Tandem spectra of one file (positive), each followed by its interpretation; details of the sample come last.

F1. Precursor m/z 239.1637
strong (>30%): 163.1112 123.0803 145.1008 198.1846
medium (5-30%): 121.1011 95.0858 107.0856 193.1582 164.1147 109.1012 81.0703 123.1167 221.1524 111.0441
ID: Low-mass fragments fit 123.1167 C9H15+, 121.1011 C9H13+, 111.0441 C6H7O2+, 109.1012 C8H13+, 107.0856 C8H11+, 95.0858 C7H11+, 81.0703 C6H9+. It comes off at 14.3 min.

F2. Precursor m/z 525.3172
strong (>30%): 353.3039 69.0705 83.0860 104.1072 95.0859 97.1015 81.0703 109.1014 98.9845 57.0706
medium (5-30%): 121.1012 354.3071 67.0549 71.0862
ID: Low-mass fragments fit 121.1012 C9H13+, 109.1014 C8H13+, 104.1072 C5H14NO+, 97.1015 C7H13+, 95.0859 C7H11+, 83.0860 C6H11+, 81.0703 C6H9+, 71.0862 C5H11+, 69.0705 C5H9+, 67.0549 C5H7+, 57.0706 C4H9+. It comes off at 14.5 min.

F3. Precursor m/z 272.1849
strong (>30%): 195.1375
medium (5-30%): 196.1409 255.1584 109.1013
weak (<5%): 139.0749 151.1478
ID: Low-mass fragments fit 109.1013 C8H13+. It comes off at 14.5 min.

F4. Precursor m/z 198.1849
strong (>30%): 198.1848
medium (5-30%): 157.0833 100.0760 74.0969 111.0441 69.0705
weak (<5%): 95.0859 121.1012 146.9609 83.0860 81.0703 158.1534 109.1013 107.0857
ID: Low-mass fragments fit 109.1013 C8H13+, 100.0760 C5H10NO+, 95.0859 C7H11+, 83.0860 C6H11+, 81.0703 C6H9+, 74.0969 C4H12N+, 69.0705 C5H9+. It comes off at 14.2 min.

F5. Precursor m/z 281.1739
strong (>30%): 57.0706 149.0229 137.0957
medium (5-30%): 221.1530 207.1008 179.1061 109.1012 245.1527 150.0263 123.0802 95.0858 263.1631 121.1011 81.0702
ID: Low-mass fragments fit 121.1011 C9H13+, 109.1012 C8H13+, 95.0858 C7H11+, 81.0702 C6H9+, 57.0706 C4H9+. It comes off at 14.4 min.

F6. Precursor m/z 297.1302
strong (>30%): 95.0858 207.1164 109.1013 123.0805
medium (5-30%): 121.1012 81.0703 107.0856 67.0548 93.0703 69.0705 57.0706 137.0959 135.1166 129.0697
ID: Low-mass fragments fit 135.1166 C10H15+, 129.0697 C10H9+, 121.1012 C9H13+, 109.1013 C8H13+, 107.0856 C8H11+, 95.0858 C7H11+, 93.0703 C7H9+, 81.0703 C6H9+, 69.0705 C5H9+, 67.0548 C5H7+, 57.0706 C4H9+. It comes off at 14.3 min.

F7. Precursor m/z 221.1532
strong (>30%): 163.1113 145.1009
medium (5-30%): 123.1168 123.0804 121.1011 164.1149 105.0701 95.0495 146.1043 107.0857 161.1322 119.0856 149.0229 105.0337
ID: Low-mass fragments fit 161.1322 C12H17+, 145.1009 C11H13+, 123.1168 C9H15+, 121.1011 C9H13+, 119.0856 C9H11+, 107.0857 C8H11+, 105.0701 C8H9+, 95.0495 C6H7O+. It comes off at 14.2 min.

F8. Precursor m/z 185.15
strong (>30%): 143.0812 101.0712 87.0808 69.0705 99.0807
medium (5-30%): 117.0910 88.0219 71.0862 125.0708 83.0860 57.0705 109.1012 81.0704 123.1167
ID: Not annotated. It comes off at 14.3 min.

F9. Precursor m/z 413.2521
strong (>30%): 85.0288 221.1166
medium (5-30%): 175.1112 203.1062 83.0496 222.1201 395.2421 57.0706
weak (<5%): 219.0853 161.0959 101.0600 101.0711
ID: Low-mass fragments fit 85.0288 C4H5O2+, 83.0496 C5H7O+, 57.0706 C4H9+. It comes off at 14.3 min.

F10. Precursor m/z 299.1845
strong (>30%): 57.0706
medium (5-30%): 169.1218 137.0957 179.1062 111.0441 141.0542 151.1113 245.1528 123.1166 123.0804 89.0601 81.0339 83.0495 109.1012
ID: Low-mass fragments fit 123.1166 C9H15+, 111.0441 C6H7O2+, 109.1012 C8H13+, 89.0601 C4H9O2+, 83.0495 C5H7O+, 81.0339 C5H5O+, 57.0706 C4H9+. It comes off at 14.4 min.

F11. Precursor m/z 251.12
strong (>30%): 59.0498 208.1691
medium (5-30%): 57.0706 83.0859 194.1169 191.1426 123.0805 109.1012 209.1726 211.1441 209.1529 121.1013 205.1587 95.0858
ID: Low-mass fragments fit 123.0805 C8H11O+, 121.1013 C9H13+, 109.1012 C8H13+, 95.0858 C7H11+, 83.0859 C6H11+, 59.0498 C3H7O+, 57.0706 C4H9+. It comes off at 14.6 min.

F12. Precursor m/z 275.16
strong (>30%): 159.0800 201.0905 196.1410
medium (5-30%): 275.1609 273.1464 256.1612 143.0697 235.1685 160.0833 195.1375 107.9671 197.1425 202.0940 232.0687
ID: No annotation. It comes off at 14.6 min.

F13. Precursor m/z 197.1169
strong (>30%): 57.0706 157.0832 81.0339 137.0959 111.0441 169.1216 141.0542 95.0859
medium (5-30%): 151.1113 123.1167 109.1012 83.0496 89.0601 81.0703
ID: Low-mass fragments fit 123.1167 C9H15+, 111.0441 C6H7O2+, 109.1012 C8H13+, 95.0859 C7H11+, 89.0601 C4H9O2+, 83.0496 C5H7O+, 81.0703 C6H9+, 81.0339 C5H5O+, 57.0706 C4H9+. It comes off at 14.4 min.

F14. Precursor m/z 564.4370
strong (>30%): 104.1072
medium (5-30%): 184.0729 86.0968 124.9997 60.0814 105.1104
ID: Low-mass fragments fit 104.1072 C5H14NO+, 86.0968 C5H12N+, 60.0814 C3H10N+. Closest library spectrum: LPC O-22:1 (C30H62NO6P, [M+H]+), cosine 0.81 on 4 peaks; too weak to name it. It comes off at 14.3 min.

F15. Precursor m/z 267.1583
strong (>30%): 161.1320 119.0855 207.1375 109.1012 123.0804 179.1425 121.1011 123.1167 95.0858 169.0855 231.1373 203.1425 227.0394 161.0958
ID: Low-mass fragments fit 123.1167 C9H15+, 121.1011 C9H13+, 119.0855 C9H11+, 109.1012 C8H13+, 95.0858 C7H11+. It comes off at 14.3 min.

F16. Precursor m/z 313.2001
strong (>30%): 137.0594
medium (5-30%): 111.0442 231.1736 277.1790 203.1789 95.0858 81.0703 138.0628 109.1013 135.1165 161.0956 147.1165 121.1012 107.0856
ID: Low-mass fragments fit 147.1165 C11H15+, 135.1165 C10H15+, 121.1012 C9H13+, 111.0442 C6H7O2+, 109.1013 C8H13+, 107.0856 C8H11+, 95.0858 C7H11+, 81.0703 C6H9+. It comes off at 14.4 min.

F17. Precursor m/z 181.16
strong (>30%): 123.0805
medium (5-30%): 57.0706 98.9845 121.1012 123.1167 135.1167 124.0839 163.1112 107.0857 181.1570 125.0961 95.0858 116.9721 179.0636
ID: Low-mass fragments fit 135.1167 C10H15+, 123.1167 C9H15+, 123.0805 C8H11O+, 121.1012 C9H13+, 107.0857 C8H11+, 95.0858 C7H11+, 57.0706 C4H9+. It comes off at 14.4 min.

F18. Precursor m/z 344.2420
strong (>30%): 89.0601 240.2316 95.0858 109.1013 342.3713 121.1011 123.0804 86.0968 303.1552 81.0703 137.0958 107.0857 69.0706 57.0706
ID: Low-mass fragments fit 121.1011 C9H13+, 109.1013 C8H13+, 107.0857 C8H11+, 95.0858 C7H11+, 89.0601 C4H9O2+, 86.0968 C5H12N+, 81.0703 C6H9+, 69.0706 C5H9+, 57.0706 C4H9+. It comes off at 14.4 min.

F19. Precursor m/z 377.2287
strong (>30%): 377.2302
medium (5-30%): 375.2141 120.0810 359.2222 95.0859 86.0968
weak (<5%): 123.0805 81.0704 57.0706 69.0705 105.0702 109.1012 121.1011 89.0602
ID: Low-mass fragments fit 123.0805 C8H11O+, 121.1011 C9H13+, 120.0810 C8H10N+, 109.1012 C8H13+, 105.0702 C8H9+, 95.0859 C7H11+, 89.0602 C4H9O2+, 86.0968 C5H12N+, 81.0704 C6H9+, 69.0705 C5H9+, 57.0706 C4H9+. It comes off at 14.6 min.

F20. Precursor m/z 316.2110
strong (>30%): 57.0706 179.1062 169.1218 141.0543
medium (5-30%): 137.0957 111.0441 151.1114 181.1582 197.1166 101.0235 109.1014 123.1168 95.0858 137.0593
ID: Low-mass fragments fit 123.1168 C9H15+, 111.0441 C6H7O2+, 109.1014 C8H13+, 101.0235 C4H5O3+, 95.0858 C7H11+, 57.0706 C4H9+. It comes off at 14.4 min.

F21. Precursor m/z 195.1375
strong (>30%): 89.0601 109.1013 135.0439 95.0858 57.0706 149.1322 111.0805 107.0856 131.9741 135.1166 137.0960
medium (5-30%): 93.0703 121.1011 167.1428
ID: Low-mass fragments fit 149.1322 C11H17+, 135.1166 C10H15+, 121.1011 C9H13+, 111.0805 C7H11O+, 109.1013 C8H13+, 107.0856 C8H11+, 95.0858 C7H11+, 93.0703 C7H9+, 89.0601 C4H9O2+, 57.0706 C4H9+. It comes off at 14.5 min.

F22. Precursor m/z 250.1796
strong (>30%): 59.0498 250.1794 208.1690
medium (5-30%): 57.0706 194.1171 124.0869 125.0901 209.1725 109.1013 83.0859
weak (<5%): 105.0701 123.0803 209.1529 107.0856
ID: Low-mass fragments fit 109.1013 C8H13+, 83.0859 C6H11+, 59.0498 C3H7O+, 57.0706 C4H9+. It comes off at 14.5 min.

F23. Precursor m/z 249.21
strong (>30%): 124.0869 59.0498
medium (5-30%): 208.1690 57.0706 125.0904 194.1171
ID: Low-mass fragments fit 57.0706 C4H9+. It comes off at 14.5 min.

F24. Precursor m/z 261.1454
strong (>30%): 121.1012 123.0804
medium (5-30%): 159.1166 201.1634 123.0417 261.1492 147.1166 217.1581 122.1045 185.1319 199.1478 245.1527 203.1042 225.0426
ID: Low-mass fragments fit 147.1166 C11H15+, 121.1012 C9H13+. It comes off at 14.6 min.

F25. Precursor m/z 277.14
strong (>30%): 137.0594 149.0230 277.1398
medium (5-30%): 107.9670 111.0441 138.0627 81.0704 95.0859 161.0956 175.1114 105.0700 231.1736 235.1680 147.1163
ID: Low-mass fragments fit 111.0441 C6H7O2+, 105.0700 C8H9+, 95.0859 C7H11+, 81.0704 C6H9+. It comes off at 14.4 min.

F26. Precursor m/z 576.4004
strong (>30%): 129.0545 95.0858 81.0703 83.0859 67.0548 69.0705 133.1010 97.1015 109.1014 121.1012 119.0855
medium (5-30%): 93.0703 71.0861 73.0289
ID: Low-mass fragments fit 133.1010 C10H13+, 121.1012 C9H13+, 119.0855 C9H11+, 109.1014 C8H13+, 97.1015 C7H13+, 95.0858 C7H11+, 93.0703 C7H9+, 83.0859 C6H11+, 81.0703 C6H9+, 73.0289 C3H5O2+, 71.0861 C5H11+, 69.0705 C5H9+, 67.0548 C5H7+. It comes off at 14.6 min.

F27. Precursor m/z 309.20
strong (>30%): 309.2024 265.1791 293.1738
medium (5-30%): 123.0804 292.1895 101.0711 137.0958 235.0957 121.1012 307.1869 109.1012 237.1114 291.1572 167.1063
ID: Low-mass fragments fit 121.1012 C9H13+, 109.1012 C8H13+, 101.0711 C4H9N2O+. It comes off at 14.2 min.

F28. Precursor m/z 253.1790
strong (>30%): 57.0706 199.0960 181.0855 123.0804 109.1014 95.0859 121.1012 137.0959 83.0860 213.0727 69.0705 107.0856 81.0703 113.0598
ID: Low-mass fragments fit 121.1012 C9H13+, 113.0598 C6H9O2+, 109.1014 C8H13+, 107.0856 C8H11+, 95.0859 C7H11+, 83.0860 C6H11+, 81.0703 C6H9+, 69.0705 C5H9+, 57.0706 C4H9+. It comes off at 14.2 min.

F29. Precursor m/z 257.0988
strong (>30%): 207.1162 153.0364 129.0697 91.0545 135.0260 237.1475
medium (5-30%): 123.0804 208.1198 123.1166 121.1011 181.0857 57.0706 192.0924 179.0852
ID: Low-mass fragments fit 129.0697 C10H9+, 91.0545 C7H7+, 57.0706 C4H9+. It comes off at 14.3 min.

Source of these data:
Organism: Nostoc punctiforme
Instrument: Q Exactive
Preparation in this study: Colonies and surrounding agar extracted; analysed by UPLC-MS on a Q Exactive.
This injection: strain: ATCC 29133 (PCC 73102); medium: BG110 agar (no nitrogen); genotype: wild type; extract: colony and surrounding agar
Title: Nostoc punctiforme ATCC 29133
MassIVE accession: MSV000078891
